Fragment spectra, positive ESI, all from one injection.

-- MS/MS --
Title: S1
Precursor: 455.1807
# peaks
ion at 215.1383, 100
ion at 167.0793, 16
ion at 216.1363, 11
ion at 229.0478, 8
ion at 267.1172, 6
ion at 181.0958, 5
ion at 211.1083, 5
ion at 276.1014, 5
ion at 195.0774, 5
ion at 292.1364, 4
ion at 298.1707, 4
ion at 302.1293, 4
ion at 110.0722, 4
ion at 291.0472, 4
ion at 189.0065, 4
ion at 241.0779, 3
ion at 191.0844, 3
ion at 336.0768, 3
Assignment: Tentative formulas, best first: C24H27N2O7+ 0.14. Retention 8.6 min.

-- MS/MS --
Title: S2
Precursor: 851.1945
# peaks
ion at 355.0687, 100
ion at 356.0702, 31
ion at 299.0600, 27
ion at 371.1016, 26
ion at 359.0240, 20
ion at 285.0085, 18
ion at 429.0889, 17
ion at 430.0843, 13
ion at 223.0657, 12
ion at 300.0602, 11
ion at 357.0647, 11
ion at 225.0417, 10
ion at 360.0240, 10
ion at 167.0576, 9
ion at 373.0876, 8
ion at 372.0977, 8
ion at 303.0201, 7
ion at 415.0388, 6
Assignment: Reads as siloxane background ion. (p = 0.95). Retention 13.4 min.

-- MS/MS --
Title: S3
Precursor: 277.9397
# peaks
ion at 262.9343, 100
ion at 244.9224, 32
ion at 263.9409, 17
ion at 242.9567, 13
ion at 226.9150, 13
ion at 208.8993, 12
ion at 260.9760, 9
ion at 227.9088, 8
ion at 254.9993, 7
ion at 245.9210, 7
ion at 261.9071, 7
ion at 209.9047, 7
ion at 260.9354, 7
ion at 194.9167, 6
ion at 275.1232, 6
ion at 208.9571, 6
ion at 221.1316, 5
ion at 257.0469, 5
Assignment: Reads as inorganic or metal-containing ion. (p = 0.80). Retention 3.8 min.

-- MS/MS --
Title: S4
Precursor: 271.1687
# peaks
ion at 195.1378, 100 [C12H19O2+]
ion at 149.1349, 29
ion at 109.1031, 26
ion at 167.1434, 24 [C11H19O+]
ion at 151.1500, 23 [C11H19+]
ion at 139.0744, 22 [C8H11O2+]
ion at 125.0939, 20
ion at 196.1392, 19
ion at 107.0847, 19 [C8H11+]
ion at 123.1188, 17
ion at 177.1260, 13 [C12H17O+]
ion at 193.1622, 12
ion at 137.0929, 11 [C4H13N2O3+]
ion at 135.1162, 11 [C10H15+]
ion at 159.1150, 10 [C12H15+]
ion at 191.1246, 8
ion at 111.0796, 7 [C7H11O+]
ion at 227.1401, 7 [C11H19N2O3+]
Assignment: Tentative composition C13H23N2O4+. The call may need more than this one scan. (p = 0.60). Retention 10.3 min.

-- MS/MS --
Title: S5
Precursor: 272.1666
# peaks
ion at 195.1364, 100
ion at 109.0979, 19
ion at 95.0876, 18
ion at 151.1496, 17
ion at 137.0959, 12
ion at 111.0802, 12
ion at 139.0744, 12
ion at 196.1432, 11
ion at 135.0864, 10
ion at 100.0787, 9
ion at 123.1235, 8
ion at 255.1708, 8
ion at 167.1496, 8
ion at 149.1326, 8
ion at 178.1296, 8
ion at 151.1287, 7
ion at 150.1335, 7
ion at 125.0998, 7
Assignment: Low-mass fragments fit 151.1496 C11H19+. Tentative formulas, best first: C17H22NO2+ 0.32. Retention 10.3 min.

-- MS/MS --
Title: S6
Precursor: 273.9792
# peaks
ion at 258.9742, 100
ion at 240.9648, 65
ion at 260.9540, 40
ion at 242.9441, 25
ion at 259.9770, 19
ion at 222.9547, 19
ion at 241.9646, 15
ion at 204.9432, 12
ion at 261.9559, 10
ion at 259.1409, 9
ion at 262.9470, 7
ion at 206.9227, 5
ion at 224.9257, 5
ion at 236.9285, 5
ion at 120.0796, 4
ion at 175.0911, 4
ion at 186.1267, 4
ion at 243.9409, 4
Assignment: Reads as inorganic or metal-containing ion. (p = 0.80). Retention 7.8 min.

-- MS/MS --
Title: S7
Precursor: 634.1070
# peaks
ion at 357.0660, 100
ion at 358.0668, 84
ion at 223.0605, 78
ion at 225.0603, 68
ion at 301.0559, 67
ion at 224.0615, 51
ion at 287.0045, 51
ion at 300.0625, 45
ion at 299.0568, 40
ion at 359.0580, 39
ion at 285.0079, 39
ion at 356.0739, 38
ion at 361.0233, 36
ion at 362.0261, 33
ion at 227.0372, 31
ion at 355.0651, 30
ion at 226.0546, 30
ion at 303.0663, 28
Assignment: Tentative formulas, best first: C27H24NO17+ 0.21. Retention 12.5 min.

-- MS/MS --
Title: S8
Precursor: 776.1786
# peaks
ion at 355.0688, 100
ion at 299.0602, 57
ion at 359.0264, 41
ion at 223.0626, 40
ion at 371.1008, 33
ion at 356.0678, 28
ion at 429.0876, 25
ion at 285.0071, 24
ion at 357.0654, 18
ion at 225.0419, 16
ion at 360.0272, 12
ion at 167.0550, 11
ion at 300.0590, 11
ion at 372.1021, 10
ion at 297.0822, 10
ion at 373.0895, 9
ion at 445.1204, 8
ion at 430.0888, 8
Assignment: Reads as siloxane background ion. (p = 0.95). Retention 13.4 min.

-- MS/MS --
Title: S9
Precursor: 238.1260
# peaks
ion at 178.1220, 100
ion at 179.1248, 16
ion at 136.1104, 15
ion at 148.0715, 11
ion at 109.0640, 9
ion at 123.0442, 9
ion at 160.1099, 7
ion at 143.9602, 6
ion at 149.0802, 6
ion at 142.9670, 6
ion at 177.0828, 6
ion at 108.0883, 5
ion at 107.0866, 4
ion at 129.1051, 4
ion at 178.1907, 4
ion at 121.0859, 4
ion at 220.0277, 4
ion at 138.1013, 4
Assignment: Tentative formulas, best first: C13H20NOS+ 0.13. Retention 10.4 min.

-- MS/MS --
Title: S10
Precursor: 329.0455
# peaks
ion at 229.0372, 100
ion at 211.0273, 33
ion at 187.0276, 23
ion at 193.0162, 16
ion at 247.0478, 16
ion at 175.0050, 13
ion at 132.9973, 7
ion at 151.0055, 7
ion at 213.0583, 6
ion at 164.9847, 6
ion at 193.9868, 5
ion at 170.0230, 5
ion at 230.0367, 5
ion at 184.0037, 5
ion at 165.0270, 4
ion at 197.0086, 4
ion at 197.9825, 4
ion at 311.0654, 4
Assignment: Tentative formulas, best first: C12H13N2O7S+ 0.16. Retention 9.4 min.

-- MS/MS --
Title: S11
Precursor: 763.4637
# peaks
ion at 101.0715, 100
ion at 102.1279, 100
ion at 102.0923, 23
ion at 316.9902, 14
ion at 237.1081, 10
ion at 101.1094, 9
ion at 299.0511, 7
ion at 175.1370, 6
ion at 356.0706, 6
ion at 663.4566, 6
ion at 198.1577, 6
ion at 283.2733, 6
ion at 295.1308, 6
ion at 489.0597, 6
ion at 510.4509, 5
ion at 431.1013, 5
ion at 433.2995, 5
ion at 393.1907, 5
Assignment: Low-mass fragments fit 102.1279 C6H16N+, 101.0715 C4H9N2O+. Retention 13.3 min.

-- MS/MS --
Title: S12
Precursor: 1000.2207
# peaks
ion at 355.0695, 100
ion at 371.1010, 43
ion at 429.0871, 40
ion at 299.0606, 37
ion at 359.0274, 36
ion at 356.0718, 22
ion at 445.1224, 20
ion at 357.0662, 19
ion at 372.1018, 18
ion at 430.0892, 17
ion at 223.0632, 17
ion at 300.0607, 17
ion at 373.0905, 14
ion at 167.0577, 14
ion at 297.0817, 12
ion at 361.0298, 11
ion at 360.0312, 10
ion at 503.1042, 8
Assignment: Reads as siloxane background ion. (p = 0.95). Retention 13.3 min.

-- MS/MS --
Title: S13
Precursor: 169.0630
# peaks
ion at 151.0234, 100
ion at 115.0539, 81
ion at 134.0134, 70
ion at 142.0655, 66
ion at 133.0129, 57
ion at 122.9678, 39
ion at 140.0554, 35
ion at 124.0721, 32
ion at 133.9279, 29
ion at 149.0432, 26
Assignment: Tentative composition C5H11O6+. What was isolated is the M+2 isotope of that ion. Retention 8.2 min.

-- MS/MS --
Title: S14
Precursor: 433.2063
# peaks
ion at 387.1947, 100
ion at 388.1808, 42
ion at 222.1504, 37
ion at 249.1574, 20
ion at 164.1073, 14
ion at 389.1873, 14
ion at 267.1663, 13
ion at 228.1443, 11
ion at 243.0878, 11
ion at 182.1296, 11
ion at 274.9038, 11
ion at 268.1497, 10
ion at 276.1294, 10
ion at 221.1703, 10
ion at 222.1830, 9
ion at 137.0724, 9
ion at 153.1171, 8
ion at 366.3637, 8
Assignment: Not annotated. Retention 8.0 min.

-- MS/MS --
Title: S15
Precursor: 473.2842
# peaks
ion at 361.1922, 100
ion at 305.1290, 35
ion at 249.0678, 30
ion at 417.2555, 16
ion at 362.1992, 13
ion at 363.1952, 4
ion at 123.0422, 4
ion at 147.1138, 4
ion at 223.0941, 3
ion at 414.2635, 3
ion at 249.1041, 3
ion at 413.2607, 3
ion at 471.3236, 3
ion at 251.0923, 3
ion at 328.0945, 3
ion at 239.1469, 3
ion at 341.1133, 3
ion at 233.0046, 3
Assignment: Tentative formulas, best first: C27H41N2O3S+ 0.08. Retention 13.0 min.

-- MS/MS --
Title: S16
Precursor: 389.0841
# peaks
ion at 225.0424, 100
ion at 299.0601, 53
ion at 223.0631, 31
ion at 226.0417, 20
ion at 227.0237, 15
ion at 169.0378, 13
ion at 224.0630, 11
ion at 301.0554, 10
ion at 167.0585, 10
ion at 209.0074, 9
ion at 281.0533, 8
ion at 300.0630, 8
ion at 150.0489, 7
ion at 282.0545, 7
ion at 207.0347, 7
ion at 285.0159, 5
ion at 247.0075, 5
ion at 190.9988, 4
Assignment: Reads as siloxane background ion. (p = 0.95). Retention 11.2 min.

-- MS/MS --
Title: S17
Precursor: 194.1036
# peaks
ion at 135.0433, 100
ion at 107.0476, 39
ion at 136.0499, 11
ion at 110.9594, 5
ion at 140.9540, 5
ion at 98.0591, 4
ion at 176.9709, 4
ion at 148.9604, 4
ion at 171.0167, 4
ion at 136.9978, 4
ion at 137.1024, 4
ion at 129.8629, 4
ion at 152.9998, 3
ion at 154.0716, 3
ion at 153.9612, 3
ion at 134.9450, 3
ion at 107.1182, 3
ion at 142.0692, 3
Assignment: Unassigned. Retention 1.3 min.

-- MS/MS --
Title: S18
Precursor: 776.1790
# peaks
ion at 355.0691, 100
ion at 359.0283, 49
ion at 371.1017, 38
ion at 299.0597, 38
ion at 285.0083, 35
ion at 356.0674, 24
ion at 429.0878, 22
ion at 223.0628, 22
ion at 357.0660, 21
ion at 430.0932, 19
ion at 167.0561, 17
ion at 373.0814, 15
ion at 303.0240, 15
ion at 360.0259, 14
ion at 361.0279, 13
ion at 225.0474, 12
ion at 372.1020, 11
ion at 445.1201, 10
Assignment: Reads as siloxane background ion. (p = 0.95). Retention 12.7 min.

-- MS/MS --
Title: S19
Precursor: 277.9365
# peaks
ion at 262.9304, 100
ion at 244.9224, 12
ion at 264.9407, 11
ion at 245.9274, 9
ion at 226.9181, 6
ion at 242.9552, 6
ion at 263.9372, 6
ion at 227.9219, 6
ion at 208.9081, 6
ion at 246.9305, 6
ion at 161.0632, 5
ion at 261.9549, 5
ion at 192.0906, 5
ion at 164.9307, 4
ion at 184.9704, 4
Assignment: Reads as inorganic or metal-containing ion. (p = 0.80). Retention 6.3 min.

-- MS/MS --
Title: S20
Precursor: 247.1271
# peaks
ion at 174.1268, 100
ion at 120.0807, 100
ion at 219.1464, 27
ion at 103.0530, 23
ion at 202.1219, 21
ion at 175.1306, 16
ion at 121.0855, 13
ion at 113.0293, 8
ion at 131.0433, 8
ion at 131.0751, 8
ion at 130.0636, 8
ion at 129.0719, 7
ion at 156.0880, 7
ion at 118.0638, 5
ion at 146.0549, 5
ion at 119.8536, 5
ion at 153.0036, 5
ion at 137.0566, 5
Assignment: Tentative formulas, best first: C14H19N2S+ 0.45. Retention 9.1 min.

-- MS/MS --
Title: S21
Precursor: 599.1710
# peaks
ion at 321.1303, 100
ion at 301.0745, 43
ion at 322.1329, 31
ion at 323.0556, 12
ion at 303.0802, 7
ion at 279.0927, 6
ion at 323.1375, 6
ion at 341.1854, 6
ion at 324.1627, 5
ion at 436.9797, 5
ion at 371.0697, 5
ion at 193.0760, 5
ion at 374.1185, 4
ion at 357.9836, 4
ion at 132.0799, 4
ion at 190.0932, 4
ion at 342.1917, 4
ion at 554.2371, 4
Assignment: Unknown. Retention 8.9 min.

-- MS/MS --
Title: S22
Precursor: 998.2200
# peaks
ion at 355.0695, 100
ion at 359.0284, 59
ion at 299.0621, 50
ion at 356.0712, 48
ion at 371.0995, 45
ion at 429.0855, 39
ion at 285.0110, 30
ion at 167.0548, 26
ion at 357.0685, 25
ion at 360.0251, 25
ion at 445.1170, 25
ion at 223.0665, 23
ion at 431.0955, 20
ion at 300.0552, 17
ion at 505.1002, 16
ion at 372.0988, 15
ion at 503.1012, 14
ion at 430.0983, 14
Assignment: Reads as siloxane background ion. (p = 0.95). Retention 13.4 min.

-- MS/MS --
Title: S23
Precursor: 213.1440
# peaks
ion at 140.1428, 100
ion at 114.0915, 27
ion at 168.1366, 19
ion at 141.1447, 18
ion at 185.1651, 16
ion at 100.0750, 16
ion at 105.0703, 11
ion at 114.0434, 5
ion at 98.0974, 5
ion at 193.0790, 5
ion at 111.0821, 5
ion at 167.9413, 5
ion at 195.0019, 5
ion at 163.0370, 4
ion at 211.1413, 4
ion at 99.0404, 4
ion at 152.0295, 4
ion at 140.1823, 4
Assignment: Low-mass fragments fit 98.0974 C6H12N+. Retention 9.0 min.

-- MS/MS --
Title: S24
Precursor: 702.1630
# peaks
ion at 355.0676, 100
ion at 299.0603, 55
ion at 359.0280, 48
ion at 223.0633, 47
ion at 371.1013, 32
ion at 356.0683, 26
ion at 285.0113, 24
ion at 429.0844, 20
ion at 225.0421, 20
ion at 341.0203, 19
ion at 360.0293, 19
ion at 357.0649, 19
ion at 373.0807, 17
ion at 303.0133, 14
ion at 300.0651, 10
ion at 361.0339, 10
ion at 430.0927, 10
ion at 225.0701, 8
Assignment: Reads as siloxane background ion. (p = 0.95). Retention 12.8 min.

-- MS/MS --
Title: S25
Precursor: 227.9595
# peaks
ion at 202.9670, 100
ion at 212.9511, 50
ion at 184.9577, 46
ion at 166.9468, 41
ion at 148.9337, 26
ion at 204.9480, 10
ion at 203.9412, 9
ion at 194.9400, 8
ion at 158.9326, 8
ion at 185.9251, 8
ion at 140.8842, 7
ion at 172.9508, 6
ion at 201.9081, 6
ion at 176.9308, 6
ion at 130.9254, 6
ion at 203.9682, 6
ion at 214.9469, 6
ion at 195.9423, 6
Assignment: Reads as inorganic or metal-containing ion. (p = 0.80). Retention 7.1 min.

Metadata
Source given for the study: Colostethus panamansis
Instrument: maXis
Extract: ethyl acetate
Medium: R2A broth
Setting: dorsal skin
Study: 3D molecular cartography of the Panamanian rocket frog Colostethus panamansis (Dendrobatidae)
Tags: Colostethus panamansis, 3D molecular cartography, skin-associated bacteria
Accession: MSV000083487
